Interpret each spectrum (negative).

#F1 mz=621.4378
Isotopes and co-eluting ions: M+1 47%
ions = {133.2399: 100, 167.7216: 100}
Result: Ion formula probably C36H61O8-. This scan alone may not settle the call. Much of the strong signal is not assigned to this ion. Retention 3.4 min. Energy setting: 20.

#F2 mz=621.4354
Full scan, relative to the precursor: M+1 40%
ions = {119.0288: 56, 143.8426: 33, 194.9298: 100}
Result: Ion formula probably C36H61O8-. This scan alone may not settle the call. Much of the strong signal is not assigned to this ion. Retention 3.4 min. Energy setting: 20.

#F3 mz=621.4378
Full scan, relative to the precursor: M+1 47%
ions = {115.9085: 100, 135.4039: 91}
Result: Ion formula probably C36H61O8-. This scan alone may not settle the call. Much of the strong signal is not assigned to this ion. Retention 3.4 min. Energy setting: 20.

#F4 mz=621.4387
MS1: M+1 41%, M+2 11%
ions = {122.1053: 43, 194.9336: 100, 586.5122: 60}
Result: Ion formula probably C36H61O8-. This scan alone may not settle the call. Much of the strong signal is not assigned to this ion. Retention 3.4 min. Energy setting: 20.

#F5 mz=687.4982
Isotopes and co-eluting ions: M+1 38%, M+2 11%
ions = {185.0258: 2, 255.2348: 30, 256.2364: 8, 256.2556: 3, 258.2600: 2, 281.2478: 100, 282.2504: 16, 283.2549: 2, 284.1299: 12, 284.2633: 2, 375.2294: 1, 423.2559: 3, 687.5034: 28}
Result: Tentatively CCCCCCC=CCCCCCCCCCC(=O)OC(COC(=O)CCCCCCCCCCCCCCC)COP(=O)(O)OC or a related isomer (C38H73O8P, [M-H]-). Likely class: Glycerophospholipids. Estimated probability 0.58. Retention 4.3 min. Energy setting: 20.
Possible structures for C38H73O8P [M-H]- (probability): CCCCCCC=CCCCCCCCCCC(=O)OC(COC(=O)CCCCCCCCCCCCCCC)COP(=O)(O)OC (0.58); CCCCCCCCC=CCCCCCCCC(=O)OCC(COP(=O)(O)OC)OC(=O)CCCCCCCCCCCCCCC (in silico) (0.05); something else (0.37)
Annotated peaks: 255.2348 = C16H31O2-; 281.2478 = C18H33O2-; 687.5034 = C38H72O8P- precursor

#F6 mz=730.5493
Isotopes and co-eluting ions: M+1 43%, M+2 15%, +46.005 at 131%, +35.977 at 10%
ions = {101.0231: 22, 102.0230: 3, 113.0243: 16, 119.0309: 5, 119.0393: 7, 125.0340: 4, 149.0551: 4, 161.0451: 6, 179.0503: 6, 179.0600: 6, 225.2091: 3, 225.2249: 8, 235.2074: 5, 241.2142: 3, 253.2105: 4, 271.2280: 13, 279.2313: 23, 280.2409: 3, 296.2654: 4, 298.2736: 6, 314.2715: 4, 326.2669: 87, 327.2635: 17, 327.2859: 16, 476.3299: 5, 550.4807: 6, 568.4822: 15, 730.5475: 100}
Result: Ion formula C40H76NO10-; adduct and structure open. This scan alone may not settle the call. Retention 3.7 min. Energy setting: 20.

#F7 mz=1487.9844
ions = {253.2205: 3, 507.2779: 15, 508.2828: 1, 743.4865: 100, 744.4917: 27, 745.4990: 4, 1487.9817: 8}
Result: Ion formula C80H145O20P2-; adduct and structure open. Another ion of the same compound would help confirm this. Much of the strong signal is not assigned to this ion. Retention 3.7 min. Energy setting: 20.

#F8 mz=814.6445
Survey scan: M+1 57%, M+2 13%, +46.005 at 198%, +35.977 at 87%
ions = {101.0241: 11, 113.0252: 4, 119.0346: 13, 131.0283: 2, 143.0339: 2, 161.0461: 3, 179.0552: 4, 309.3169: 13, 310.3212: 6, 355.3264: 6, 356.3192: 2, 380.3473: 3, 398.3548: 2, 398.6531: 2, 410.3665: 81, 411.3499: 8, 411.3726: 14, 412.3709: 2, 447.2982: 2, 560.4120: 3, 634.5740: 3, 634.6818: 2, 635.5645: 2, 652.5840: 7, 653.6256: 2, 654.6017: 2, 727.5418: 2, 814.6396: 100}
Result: A weak lead: HexCer 40:1;O4, C46H89NO10, [M-H]-. Estimated probability 0.64. Retention 4.8 min. Energy setting: 20.
Annotated peaks: 101.0241 = C4H5O3-; 113.0252 = C5H5O3-; 119.0346 = C4H7O4-; 179.0552 = C6H11O6-; 309.3169 = C21H41O-; 410.3665 = C25H48NO3-; 411.3499 = C25H47O4-; 634.5740 = C40H76NO4-; 652.5840 = C40H78NO5-; 814.6396 = C46H88NO10- precursor

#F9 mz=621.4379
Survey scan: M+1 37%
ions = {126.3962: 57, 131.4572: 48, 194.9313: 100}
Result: Ion formula probably C36H61O8-. This scan alone may not settle the call. Much of the strong signal is not assigned to this ion. Retention 3.4 min. Energy setting: 20.

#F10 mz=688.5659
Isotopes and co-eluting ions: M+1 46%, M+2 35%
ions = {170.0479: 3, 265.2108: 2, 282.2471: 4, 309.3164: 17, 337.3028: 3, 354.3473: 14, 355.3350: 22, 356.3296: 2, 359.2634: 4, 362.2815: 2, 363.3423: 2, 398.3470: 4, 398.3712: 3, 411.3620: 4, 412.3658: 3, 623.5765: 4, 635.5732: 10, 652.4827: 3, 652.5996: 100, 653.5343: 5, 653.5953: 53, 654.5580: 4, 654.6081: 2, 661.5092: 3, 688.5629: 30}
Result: Ion formula probably C40H79ClNO5-. Another ion of the same compound would help confirm this. Retention 5.2 min. Energy setting: 20.

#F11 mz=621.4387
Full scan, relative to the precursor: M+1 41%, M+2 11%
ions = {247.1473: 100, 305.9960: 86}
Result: Ion formula probably C36H61O8-. This scan alone may not settle the call. Retention 3.4 min. Energy setting: 20.

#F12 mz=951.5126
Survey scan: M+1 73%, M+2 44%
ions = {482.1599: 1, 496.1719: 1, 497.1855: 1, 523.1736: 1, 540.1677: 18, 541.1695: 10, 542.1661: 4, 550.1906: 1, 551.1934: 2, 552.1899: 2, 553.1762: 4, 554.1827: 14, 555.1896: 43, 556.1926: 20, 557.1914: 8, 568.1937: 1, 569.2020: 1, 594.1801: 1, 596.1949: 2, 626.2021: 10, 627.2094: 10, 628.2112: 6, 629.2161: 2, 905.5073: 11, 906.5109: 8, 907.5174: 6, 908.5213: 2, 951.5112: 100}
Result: Mass differences fit CO2 to 907.5174, CH2O2 to 905.5073. Formula: undetermined. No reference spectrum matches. Retention 4.5 min. Energy setting: 20.

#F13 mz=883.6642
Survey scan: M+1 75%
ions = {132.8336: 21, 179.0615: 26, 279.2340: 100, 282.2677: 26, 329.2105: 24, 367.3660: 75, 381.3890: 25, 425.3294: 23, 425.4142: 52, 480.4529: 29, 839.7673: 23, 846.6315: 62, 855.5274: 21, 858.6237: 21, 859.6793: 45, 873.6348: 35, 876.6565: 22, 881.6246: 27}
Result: Ion formula probably C54H91O9-. This scan alone may not settle the call. Retention 6.0 min. Energy setting: 20.

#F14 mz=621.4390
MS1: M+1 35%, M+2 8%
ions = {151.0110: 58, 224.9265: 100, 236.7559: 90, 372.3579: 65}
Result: Ion formula probably C36H61O8-. This scan alone may not settle the call. Much of the strong signal is not assigned to this ion. Retention 3.4 min. Energy setting: 20.

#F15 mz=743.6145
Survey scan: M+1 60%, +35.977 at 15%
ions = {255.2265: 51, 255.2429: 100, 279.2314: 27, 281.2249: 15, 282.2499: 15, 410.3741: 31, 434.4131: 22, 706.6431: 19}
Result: Ion formula probably C47H83O6-. This scan alone may not settle the call. Much of the strong signal is not assigned to this ion. Retention 5.7 min. Energy setting: 20.

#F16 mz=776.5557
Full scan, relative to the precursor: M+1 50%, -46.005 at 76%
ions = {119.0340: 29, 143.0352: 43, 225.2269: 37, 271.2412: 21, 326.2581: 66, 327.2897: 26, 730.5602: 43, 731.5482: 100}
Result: Ion formula probably C41H78NO12-. Retention 3.7 min. Energy setting: 20.

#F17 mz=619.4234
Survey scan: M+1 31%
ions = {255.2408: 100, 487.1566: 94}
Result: Ion formula probably C36H59O8-. This scan alone may not settle the call. Much of the strong signal is not assigned to this ion. Retention 3.3 min. Energy setting: 20.

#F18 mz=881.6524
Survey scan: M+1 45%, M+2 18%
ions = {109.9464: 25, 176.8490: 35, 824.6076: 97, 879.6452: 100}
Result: Ion formula probably C54H89O9-. This scan alone may not settle the call. Much of the strong signal is not assigned to this ion. Retention 5.7 min. Energy setting: 20.

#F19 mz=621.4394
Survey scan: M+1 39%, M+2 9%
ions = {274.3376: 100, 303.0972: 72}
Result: Ion formula probably C36H61O8-. This scan alone may not settle the call. Much of the strong signal is not assigned to this ion. Retention 3.4 min. Energy setting: 20.

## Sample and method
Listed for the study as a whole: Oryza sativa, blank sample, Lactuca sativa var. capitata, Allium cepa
MS platform: Waters Xevo G2 Q-Tof
This injection: organism: Lactuca sativa var. capitata; cultivar: Steady classic; tissue: leaf, stem; growth med: soil (Bonsol II, promix and vermiculite)
Study: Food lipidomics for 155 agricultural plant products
